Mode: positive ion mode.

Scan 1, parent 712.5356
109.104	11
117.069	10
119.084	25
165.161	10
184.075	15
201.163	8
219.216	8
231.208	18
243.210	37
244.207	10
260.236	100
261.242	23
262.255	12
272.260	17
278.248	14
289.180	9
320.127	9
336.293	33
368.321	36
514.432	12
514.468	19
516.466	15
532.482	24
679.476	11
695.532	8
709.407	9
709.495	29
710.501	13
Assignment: Tentative composition C40H74NO9+. (p = 0.84). RT = 460 s.
Peak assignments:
  m/z 117.069 C9H9+
  m/z 119.084 C9H11+
  m/z 184.075 C12H10NO+
  m/z 201.163 C15H21+
  m/z 243.210 C18H27+
  m/z 244.207 C17H26N+
  m/z 260.236 C18H30N+
  m/z 272.260 C16H34NO2+
  m/z 278.248 C18H32NO+
  m/z 289.180 C18H25O3+

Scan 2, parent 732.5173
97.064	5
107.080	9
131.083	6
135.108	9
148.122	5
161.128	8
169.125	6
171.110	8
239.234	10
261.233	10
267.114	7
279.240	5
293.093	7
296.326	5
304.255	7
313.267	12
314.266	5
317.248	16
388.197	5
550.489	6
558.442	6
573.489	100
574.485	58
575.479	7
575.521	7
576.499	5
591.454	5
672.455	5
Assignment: Tentative composition C39H75NO9P+. (p = 0.82). RT = 493 s.
Peak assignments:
  m/z 97.064 C6H9O+
  m/z 314.266 C18H36NO3+
  m/z 317.248 C21H33O2+
  m/z 573.489 C37H65O4+
  m/z 574.485 C36H64NO4+
  m/z 575.479 C33H68O5P+
  m/z 575.521 C34H71O6+
  m/z 576.499 C36H66NO4+
  m/z 591.454 C36H64O4P+
  m/z 672.455 C36H67NO8P+

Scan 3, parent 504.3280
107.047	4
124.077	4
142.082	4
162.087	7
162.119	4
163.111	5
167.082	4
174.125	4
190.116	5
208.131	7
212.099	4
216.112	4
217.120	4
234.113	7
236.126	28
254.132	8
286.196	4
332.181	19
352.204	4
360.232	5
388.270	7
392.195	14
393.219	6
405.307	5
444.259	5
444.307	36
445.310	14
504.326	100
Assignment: Mass differences fit C2H4O2 to 444.307. Tentative formulas, best first: C24H46N3O8+ (78% of fragment height). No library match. RT = 459 s

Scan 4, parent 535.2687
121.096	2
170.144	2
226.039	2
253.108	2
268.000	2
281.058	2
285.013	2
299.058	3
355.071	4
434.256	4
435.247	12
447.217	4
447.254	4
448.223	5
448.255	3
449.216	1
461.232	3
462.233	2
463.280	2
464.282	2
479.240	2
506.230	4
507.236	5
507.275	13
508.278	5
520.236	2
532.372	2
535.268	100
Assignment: Mass differences fit CO to 507.275, C2H4 to 507.236. No formula scored well. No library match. RT = 466 s

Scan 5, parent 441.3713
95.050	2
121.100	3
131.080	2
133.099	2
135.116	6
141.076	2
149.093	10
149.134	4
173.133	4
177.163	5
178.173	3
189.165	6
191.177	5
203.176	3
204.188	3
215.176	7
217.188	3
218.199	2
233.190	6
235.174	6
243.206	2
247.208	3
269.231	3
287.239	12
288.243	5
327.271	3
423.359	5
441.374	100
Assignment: Ion C30H49O2+, likely [M+H]+ of C30H48O2; structure open. RT = 492 s

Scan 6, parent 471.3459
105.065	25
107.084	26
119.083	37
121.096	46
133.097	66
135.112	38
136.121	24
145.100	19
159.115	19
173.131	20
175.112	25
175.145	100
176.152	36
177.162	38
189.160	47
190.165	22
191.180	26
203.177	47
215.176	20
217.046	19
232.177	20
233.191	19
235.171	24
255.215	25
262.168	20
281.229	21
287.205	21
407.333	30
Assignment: The ion is C30H47O4+. Much of the strong signal is not assigned to this ion. RT = 403 s

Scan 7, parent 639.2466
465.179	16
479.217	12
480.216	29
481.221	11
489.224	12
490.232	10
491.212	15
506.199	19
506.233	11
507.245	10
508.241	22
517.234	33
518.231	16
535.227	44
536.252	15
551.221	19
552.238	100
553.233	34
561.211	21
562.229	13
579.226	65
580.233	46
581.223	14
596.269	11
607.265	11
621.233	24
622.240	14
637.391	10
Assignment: Mass differences fit H2O to 621.233, C2H4O2 to 579.226. Tentative formulas, best first: C38H36N2NaO6+ (100% of fragment height). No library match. RT = 406 s

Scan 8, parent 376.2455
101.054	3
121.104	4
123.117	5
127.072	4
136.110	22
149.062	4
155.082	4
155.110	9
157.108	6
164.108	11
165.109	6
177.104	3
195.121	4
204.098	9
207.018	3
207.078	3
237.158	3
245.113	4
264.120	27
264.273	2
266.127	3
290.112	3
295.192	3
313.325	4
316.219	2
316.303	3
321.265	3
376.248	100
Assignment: Tentative composition C20H35NNaO4+. A better scan would help confirm this. (p = 0.79). RT = 414 s.
Peak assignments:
  m/z 123.117 C9H15+
  m/z 127.072 C5H12NaO2+
  m/z 136.110 C7H15NNa+
  m/z 204.098 C10H15NNaO2+
  m/z 245.113 C13H18NaO3+
  m/z 264.120 C12H19NNaO4+
  m/z 295.192 C17H27O4+
  m/z 376.248 C20H35NNaO4+ precursor

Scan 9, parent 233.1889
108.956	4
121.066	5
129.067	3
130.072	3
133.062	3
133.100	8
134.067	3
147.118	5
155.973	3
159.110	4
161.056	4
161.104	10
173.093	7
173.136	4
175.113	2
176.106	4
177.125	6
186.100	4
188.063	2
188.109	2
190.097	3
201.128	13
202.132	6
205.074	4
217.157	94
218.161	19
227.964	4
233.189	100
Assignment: Ion C16H25O+, likely [M+H]+ of C16H24O; structure open. A better scan would help confirm this. (p = 0.75). RT = 397 s.
Peak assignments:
  m/z 121.066 C8H9O+
  m/z 133.100 C10H13+
  m/z 217.157 C15H21O+
  m/z 233.189 C16H25O+ precursor

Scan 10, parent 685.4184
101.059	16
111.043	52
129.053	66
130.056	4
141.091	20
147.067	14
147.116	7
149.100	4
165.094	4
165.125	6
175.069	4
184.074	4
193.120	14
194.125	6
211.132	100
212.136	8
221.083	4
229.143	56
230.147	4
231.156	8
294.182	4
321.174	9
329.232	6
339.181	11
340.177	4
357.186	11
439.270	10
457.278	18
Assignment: Tentative composition C36H61O12+. (p = 0.77). RT = 435 s.
Chance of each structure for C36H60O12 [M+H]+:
  O=C1CCCCC(=O)OCCCCCCOC(=O)CCCCC(=O)OCCCCCCOC(=O)CCCCC(=O)OCCCCCCO1 (in silico), p=0.13
  not listed, p=0.87
Peak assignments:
  m/z 101.059 C5H9O2+
  m/z 111.043 C6H7O2+
  m/z 129.053 C6H9O3+
  m/z 141.091 C8H13O2+
  m/z 147.116 C11H15+
  m/z 211.132 C12H19O3+
  m/z 229.143 C12H21O4+
  m/z 329.232 C18H33O5+
  m/z 339.181 C18H27O6+
  m/z 357.186 C25H25O2+
  m/z 439.270 C24H39O7+
  m/z 457.278 C24H41O8+

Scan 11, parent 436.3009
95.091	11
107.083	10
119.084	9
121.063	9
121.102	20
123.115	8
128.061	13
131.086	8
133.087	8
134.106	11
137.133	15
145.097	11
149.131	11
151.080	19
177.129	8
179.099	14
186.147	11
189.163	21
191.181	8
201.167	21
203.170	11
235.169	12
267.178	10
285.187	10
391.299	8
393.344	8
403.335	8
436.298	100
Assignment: By mass alone: 137.133 C10H17+, 131.086 C10H11+, 121.102 C9H13+. No formula scored well. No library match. RT = 459 s

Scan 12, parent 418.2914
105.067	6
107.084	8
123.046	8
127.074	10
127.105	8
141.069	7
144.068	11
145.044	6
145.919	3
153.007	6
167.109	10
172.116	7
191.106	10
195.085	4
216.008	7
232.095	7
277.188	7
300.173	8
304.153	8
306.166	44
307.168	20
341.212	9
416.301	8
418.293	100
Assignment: Tentative composition C23H41NNaO4+. This ion alone may not settle the call. RT = 459 s

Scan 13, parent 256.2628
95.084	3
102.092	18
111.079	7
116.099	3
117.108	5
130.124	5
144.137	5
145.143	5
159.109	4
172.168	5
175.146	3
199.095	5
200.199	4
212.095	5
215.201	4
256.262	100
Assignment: Tentative composition C16H34NO+. A better scan would help confirm this. RT = 431 s

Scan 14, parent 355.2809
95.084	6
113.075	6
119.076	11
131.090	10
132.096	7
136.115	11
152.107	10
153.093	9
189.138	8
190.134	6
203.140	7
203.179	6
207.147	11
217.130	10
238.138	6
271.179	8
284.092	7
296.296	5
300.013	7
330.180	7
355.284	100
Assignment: Tentative composition C21H39O4+. A better scan would help confirm this. RT = 417 s

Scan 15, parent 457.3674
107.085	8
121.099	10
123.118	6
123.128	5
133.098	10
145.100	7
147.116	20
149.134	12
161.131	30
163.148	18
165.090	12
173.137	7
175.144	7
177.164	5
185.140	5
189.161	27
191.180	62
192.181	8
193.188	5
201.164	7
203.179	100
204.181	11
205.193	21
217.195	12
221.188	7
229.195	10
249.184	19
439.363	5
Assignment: Tentatively Oleanolic acid, CC1(C)CCC2(C(=O)O)CCC3(C)C(=CCC4C5(C)CCC(O)C(C)(C)C5CCC43C)C2C1 or a related isomer (C30H48O3, [M+H]+). Class: Prenol lipids. (p = 0.66). RT = 426 s.
Chance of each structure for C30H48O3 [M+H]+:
  Oleanolic acid, CC1(C)CCC2(C(=O)O)CCC3(C)C(=CCC4C5(C)CCC(O)C(C)(C)C5CCC43C)C2C1, p=0.20
  Ursolic acid, CC1CCC2(C(=O)O)CCC3(C)C(=CCC4C5(C)CCC(O)C(C)(C)C5CCC43C)C2C1C, p=0.12
  Katonic acid, CC1(C(=O)O)CCC2(C)CCC3(C)C(=CCC4C5(C)CCC(O)C(C)(C)C5CCC43C)C2C1, p=0.07
  Ursolic acid (Malol), CC1CC(C(=O)O)C2CCC3(C)C(=CCC4C5(C)CCC(O)C(C)(C)C5CCC43C)C2C1C, p=0.05
  Oleanolic Acid (Caryophyllin), CC1(C)CC(C(=O)O)C2CCC3(C)C(=CCC4C5(C)CCC(O)C(C)(C)C5CCC43C)C2C1, p=0.05
  not listed, p=0.51
Peak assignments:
  m/z 107.085 C8H11+
  m/z 123.118 C9H15+
  m/z 145.100 C11H13+
  m/z 147.116 C11H15+
  m/z 161.131 C12H17+
  m/z 163.148 C12H19+
  m/z 165.090 C10H13O2+
  m/z 177.164 C13H21+
  m/z 191.180 C14H23+
  m/z 201.164 C15H21+
  m/z 203.179 C15H23+
  m/z 217.195 C16H25+
  m/z 221.188 C15H25O+
  m/z 229.195 C17H25+
  m/z 249.184 C16H25O2+

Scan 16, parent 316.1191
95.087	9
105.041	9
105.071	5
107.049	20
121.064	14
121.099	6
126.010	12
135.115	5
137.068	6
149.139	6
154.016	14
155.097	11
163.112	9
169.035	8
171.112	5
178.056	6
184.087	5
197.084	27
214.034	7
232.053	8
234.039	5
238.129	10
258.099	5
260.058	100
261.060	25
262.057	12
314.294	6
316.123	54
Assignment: [M+H]+ of C17H18ClN3O; best candidate, uncertain: Bumetrizole, Cc1cc(-n2nc3ccc(Cl)cc3n2)c(O)c(C(C)(C)C)c1. (p = 0.57). RT = 493 s.
Chance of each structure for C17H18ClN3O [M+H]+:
  Bumetrizole, Cc1cc(-n2nc3ccc(Cl)cc3n2)c(O)c(C(C)(C)C)c1, p=0.57
  not listed, p=0.43
Peak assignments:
  m/z 105.071 C8H9+
  m/z 107.049 C7H7O+
  m/z 121.064 C8H9O+
  m/z 126.010 C6H5ClN+
  m/z 154.016 C6H5ClN3+
  m/z 163.112 C11H15O+
  m/z 184.087 C11H10N3+
  m/z 197.084 C10H14ClN2+
  m/z 232.053 C13H11ClNO+
  m/z 260.058 C13H11ClN3O+
  m/z 316.123 C17H19ClN3O+ precursor

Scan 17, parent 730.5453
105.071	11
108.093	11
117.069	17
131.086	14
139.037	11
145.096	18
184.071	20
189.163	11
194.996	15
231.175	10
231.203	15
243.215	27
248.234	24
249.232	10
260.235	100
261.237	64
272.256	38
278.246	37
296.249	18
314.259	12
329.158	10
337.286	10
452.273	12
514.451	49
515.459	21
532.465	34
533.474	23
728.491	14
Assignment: Tentative composition C40H76NO10+. A better scan would help confirm this. (p = 0.78). RT = 468 s.
Peak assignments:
  m/z 105.071 C8H9+
  m/z 117.069 C9H9+
  m/z 131.086 C10H11+
  m/z 189.163 C14H21+
  m/z 231.175 C16H23O+
  m/z 260.235 C18H30N+
  m/z 272.256 C16H34NO2+
  m/z 278.246 C18H32NO+
  m/z 329.158 C16H25O7+
  m/z 337.286 C25H37+

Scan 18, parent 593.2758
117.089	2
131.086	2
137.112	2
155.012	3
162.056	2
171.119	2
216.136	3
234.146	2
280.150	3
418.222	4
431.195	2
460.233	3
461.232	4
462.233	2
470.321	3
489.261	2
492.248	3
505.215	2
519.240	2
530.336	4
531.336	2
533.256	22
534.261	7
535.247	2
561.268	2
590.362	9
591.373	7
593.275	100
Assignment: Mass differences fit C2H4O2 to 533.256, C5H8O4 to 461.232. By mass alone: 131.086 C10H11+. No formula scored well. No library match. RT = 460 s

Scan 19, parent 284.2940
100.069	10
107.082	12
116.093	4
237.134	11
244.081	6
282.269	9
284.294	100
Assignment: Tentative composition C18H38NO+. RT = 477 s

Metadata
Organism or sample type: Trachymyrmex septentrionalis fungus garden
Instrument: maXis
Extract: DCM:MeOH 2:1
Method: C18 UHPLC, maXis Q-TOF ESI
Material: fungus garden
Title: 20180213 NSF FGA metadata MassIVE
